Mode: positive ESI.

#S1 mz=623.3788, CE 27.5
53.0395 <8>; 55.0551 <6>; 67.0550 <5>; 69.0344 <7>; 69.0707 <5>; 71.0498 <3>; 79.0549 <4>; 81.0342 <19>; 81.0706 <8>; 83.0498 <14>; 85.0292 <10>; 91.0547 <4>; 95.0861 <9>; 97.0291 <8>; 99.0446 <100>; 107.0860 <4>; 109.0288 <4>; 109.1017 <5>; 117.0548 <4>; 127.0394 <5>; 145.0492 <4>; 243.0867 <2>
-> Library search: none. Formula candidates: C34H55O10+ (score 0.45, explains 71%). By mass alone: 109.1017 C8H13+, 99.0446 C5H7O2+, 97.0291 C5H5O2+, 95.0861 C7H11+, 85.0292 C4H5O2+, 83.0498 C5H7O+, 81.0706 C6H9+.

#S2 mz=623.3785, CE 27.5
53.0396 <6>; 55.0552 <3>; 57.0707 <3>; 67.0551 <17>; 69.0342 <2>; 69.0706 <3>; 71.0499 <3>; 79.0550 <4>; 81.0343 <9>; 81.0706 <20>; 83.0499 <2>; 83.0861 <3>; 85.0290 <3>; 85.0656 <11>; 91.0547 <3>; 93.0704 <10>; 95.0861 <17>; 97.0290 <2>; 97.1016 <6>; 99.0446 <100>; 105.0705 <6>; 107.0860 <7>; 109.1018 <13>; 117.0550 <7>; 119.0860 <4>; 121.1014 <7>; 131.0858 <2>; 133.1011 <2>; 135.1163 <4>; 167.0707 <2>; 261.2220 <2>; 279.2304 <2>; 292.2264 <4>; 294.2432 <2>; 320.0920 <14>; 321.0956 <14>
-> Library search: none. No formula scored well. By mass alone: 121.1014 C9H13+, 117.0550 C5H9O3+, 109.1018 C8H13+, 107.0860 C8H11+, 105.0705 C8H9+, 99.0446 C5H7O2+, 97.1016 C7H13+, 95.0861 C7H11+, 93.0704 C7H9+, 81.0706 C6H9+.

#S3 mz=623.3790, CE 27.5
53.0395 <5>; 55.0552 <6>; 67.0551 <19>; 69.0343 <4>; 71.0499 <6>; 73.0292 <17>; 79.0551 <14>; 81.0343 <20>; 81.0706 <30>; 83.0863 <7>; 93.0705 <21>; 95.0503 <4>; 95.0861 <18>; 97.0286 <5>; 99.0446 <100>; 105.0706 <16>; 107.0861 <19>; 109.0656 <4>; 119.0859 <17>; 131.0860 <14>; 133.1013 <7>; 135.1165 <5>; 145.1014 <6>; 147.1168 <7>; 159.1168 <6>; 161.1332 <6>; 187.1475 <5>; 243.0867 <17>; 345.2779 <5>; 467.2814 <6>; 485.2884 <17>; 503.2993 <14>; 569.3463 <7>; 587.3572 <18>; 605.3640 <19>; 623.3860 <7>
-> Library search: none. No formula scored well. Mass differences fit 2 H2O to 587.3572. By mass alone: 161.1332 C12H17+, 159.1168 C12H15+, 147.1168 C11H15+, 145.1014 C11H13+, 133.1013 C10H13+, 131.0860 C10H11+, 119.0859 C9H11+, 107.0861 C8H11+, 105.0706 C8H9+, 99.0446 C5H7O2+, 95.0861 C7H11+, 93.0705 C7H9+, 83.0863 C6H11+, 81.0706 C6H9+, 71.0499 C4H7O+.

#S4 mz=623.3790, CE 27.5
53.0395 <8> "C4H5+"; 55.0552 <11> "C4H7+"; 67.0552 <35> "C5H7+"; 69.0707 <24> "C5H9+"; 73.0291 <21> "C3H5O2+"; 79.0549 <22> "C6H7+"; 81.0341 <29> "C5H5O+"; 81.0706 <45> "C6H9+"; 83.0497 <8> "C5H7O+"; 83.0863 <10> "C6H11+"; 85.0289 <7> "C4H5O2+"; 91.0547 <20> "C7H7+"; 93.0704 <42> "C7H9+"; 95.0859 <48> "C7H11+"; 97.0653 <10> "C6H9O+"; 97.1019 <7> "C7H13+"; 99.0446 <100> "C5H7O2+"; 105.0703 <11> "C8H9+"; 107.0859 <30> "C8H11+"; 109.1015 <29> "C8H13+"; 117.0704 <9> "C9H9+"; 119.0859 <12> "C9H11+"; 121.1015 <24> "C9H13+"; 129.0698 <7> "C10H9+"; 131.0858 <10> "C10H11+"; 133.1013 <12> "C10H13+"; 135.1170 <23> "C10H15+"; 145.1013 <21> "C11H13+"; 157.1003 <7> "C12H13+"; 159.1171 <9> "C12H15+"; 161.1326 <10> "C12H17+"; 294.2446 <8>; 369.2405 <9>; 467.2752 <6>; 485.2877 <19>; 503.3001 <11> "C29H43O7+ (loss of C5H12O3)"
-> Tentative composition C34H55O10+.

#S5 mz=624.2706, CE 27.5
270.0763 <2>; 292.0964 <9> "C18H14NO3+"; 306.0761 <3>; 314.0656 <6> "C16H12NO6+"; 320.0915 <14> "C19H14NO4+"; 321.0993 <33> "C19H15NO4+•"; 322.1011 <3>; 334.1077 <2>; 336.1229 <100> "C20H18NO4+"; 624.2717 <11> "C36H38N3O7+ precursor"
-> Tentative composition C36H38N3O7+.

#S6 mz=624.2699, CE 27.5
292.0963 <10> "C18H14NO3+"; 306.0764 <3>; 314.0648 <5> "C16H12NO6+"; 320.0913 <12> "C19H14NO4+"; 321.0995 <29> "C19H15NO4+•"; 323.2585 <4>; 334.1082 <4>; 336.1227 <100> "C20H18NO4+"; 337.1279 <4>; 338.1381 <2>; 341.2692 <3>; 352.1541 <4>; 359.2784 <2>; 624.2756 <5> "C36H38N3O7+ precursor"
-> Tentative composition C36H38N3O7+.

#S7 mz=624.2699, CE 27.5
292.0963 <10> "C18H14NO3+"; 306.0764 <3>; 314.0648 <5> "C16H12NO6+"; 320.0913 <12> "C19H14NO4+"; 321.0995 <29> "C19H15NO4+•"; 323.2585 <4>; 334.1082 <4>; 336.1227 <100> "C20H18NO4+"; 337.1279 <4>; 338.1381 <2>; 341.2692 <3>; 352.1541 <4>; 359.2784 <2>; 624.2756 <5> "C36H38N3O7+ precursor"
-> Tentative composition C36H38N3O7+.

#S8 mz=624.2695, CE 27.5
58.0661 <4> "C3H8N+"; 292.0966 <10> "C18H14NO3+"; 306.0786 <3>; 320.0921 <13> "C19H14NO4+"; 321.0995 <30> "C19H15NO4+•"; 334.1064 <2>; 336.1229 <100> "C20H18NO4+"; 337.1252 <5>; 338.1375 <3>; 352.1548 <5> "C21H22NO4+"
-> Tentative composition C36H38N3O7+.

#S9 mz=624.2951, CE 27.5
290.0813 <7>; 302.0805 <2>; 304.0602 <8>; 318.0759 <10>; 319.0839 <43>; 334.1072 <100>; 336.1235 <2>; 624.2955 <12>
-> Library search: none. Formula candidates: C38H42NO7+ (score 0.58, explains 100%). If right, neutral C38H41NO7, [M+H]+. Under C38H42NO7+: fragments: 334.1072 C20H16NO4+, 318.0759 C19H12NO4+, 304.0602 C18H10NO4+, 290.0813 C18H12NO3+.

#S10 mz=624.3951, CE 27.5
55.0188 <6> "C3H3O+"; 55.0553 <3>; 67.0550 <10> "C5H7+"; 69.0344 <17> "C4H5O+"; 69.0708 <14> "C5H9+"; 71.0499 <10> "C4H7O+"; 73.0292 <7> "C3H5O2+"; 79.0551 <3>; 81.0342 <26> "C5H5O+"; 81.0706 <18> "C6H9+"; 83.0863 <13> "C6H11+"; 85.0292 <10> "C4H5O2+"; 91.0549 <3>; 93.0702 <7> "C7H9+"; 95.0860 <17> "C7H11+"; 97.0290 <22> "C5H5O2+"; 97.1018 <9> "C7H13+"; 99.0446 <53> "C5H7O2+"; 107.0860 <7> "C8H11+"; 109.0288 <29> "C6H5O2+"; 109.1015 <11> "C8H13+"; 121.1018 <11> "C9H13+"; 127.0392 <65> "C6H7O3+"; 135.1169 <10> "C10H15+"; 145.0497 <6> "C6H9O4+"; 149.1330 <3>; 227.0815 <4>; 247.2426 <3>; 265.2522 <10> "C18H33O+"; 336.1232 <3>; 373.2728 <7>; 409.2956 <14>; 427.3055 <100> "C24H43O6+ (loss of C6H15NO6)"; 518.2226 <3>; 564.2298 <3>; 606.2361 <3>
-> Tentatively CCCCCCCCC=CCCCCCCCC(=O)OCC1OC(OC2OC(CO)C(O)C(O)C2O)C(O)C(O)C1O or a related isomer (C30H54O12, [M+NH4]+).

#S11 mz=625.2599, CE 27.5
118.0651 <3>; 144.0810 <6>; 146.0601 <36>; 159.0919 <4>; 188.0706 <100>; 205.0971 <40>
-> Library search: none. Formula candidates: C29H41N2O13+ (score 0.53, explains 97%). Under C29H41N2O13+: fragments: 205.0971 C11H13N2O2+, 188.0706 C11H10NO2+, 159.0919 C10H11N2+, 146.0601 C9H8NO+, 144.0810 C10H10N+.

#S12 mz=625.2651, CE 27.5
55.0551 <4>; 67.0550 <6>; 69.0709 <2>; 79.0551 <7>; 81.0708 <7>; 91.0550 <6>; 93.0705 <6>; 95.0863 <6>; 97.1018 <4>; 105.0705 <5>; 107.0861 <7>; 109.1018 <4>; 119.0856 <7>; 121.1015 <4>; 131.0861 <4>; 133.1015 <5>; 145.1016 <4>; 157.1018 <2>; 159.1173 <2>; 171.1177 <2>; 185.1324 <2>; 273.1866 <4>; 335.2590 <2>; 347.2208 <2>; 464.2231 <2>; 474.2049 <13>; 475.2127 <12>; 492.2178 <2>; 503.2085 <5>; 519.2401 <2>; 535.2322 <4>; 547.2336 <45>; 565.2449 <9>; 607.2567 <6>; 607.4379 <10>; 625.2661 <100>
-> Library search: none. No formula scored well. Mass differences fit H2O to 607.2567, C2H4O2 to 565.2449. By mass alone: 145.1016 C11H13+, 133.1015 C10H13+, 131.0861 C10H11+, 121.1015 C9H13+, 119.0856 C9H11+, 109.1018 C8H13+, 107.0861 C8H11+, 105.0705 C8H9+, 97.1018 C7H13+, 93.0705 C7H9+.

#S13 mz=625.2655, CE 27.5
463.1746 <2> "C27H27O7+ (loss of C8H10N4)"; 465.2281 <3>; 477.1913 <2>; 478.2005 <2> "C31H28NO4+ (loss of C4H9N3O3)"; 479.2072 <4>; 491.2087 <3>; 492.1465 <1>; 492.2136 <12> "C27H30N3O6+ (loss of C8H7NO)"; 493.2208 <11>; 501.2317 <1>; 505.2240 <1>; 507.2383 <2>; 508.2520 <1>; 519.2401 <3>; 521.2509 <2>; 523.2322 <1>; 524.2440 <1>; 537.2068 <7> "C35H27N3O3+•"; 547.2339 <4> "C33H31N4O4+ (loss of C2H6O3)"; 551.2293 <1>; 565.2447 <40> "C33H33N4O5+ (loss of C2H4O2)"; 575.2323 <1>; 597.2728 <1>; 607.2542 <3> "C35H35N4O6+ (loss of H2O)"; 625.2656 <100> "C35H37N4O7+ precursor"
-> Ion C35H37N4O7+, likely [M+H]+ of C35H36N4O7; structure open.

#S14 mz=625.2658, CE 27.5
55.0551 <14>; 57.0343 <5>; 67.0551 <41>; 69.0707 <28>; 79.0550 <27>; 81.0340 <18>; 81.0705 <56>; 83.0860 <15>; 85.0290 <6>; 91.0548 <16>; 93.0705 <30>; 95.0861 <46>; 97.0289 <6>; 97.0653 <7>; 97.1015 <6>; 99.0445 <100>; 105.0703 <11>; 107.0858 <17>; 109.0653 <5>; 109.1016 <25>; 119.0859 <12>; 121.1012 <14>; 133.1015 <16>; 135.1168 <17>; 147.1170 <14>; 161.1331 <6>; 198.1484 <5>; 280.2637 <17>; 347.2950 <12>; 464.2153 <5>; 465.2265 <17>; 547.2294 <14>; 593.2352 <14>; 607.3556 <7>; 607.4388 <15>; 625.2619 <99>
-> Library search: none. No formula scored well. By mass alone: 161.1331 C12H17+, 147.1170 C11H15+, 135.1168 C10H15+, 133.1015 C10H13+, 121.1012 C9H13+, 119.0859 C9H11+, 109.1016 C8H13+, 109.0653 C7H9O+, 107.0858 C8H11+, 105.0703 C8H9+, 99.0445 C5H7O2+, 97.1015 C7H13+, 97.0653 C6H9O+, 97.0289 C5H5O2+, 95.0861 C7H11+, 93.0705 C7H9+, 91.0548 C7H7+, 85.0290 C4H5O2+, 83.0860 C6H11+, 81.0705 C6H9+, 81.0340 C5H5O+. Possible markers: 91.0548 (benzyl or tropylium).

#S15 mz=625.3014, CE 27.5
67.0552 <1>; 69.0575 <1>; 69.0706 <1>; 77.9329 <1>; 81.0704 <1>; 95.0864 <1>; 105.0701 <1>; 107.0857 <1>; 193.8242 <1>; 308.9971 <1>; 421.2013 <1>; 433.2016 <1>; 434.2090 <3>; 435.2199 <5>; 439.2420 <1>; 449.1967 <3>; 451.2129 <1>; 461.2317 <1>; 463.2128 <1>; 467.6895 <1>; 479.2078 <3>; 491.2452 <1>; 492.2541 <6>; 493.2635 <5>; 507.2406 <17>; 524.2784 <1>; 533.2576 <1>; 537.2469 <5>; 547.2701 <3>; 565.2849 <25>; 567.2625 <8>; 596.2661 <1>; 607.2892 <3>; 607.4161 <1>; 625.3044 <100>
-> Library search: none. Formula candidates: C30H50NaO10S+ (score 0.31, explains 86%); C36H41N4O6+ (score 0.14, explains 82%).

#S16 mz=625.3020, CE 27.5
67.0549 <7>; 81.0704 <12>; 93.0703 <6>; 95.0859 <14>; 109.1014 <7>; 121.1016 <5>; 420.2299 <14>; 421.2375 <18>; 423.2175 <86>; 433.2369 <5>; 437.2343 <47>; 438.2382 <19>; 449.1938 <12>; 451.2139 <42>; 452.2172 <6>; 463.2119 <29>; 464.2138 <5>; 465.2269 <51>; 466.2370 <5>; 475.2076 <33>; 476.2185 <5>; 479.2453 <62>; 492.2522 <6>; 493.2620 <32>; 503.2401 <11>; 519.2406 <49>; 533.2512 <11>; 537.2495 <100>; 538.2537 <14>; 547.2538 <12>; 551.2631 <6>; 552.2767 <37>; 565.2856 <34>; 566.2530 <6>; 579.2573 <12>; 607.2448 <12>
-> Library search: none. No formula scored well. Mass differences fit C6H6 to 547.2538, C5H8O4 to 493.2620, C6H10O4 to 479.2453. By mass alone: 121.1016 C9H13+, 109.1014 C8H13+, 95.0859 C7H11+, 93.0703 C7H9+, 81.0704 C6H9+, 67.0549 C5H7+.

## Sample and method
Study organism: Coptis chinensis
MS platform: Q Exactive
Title: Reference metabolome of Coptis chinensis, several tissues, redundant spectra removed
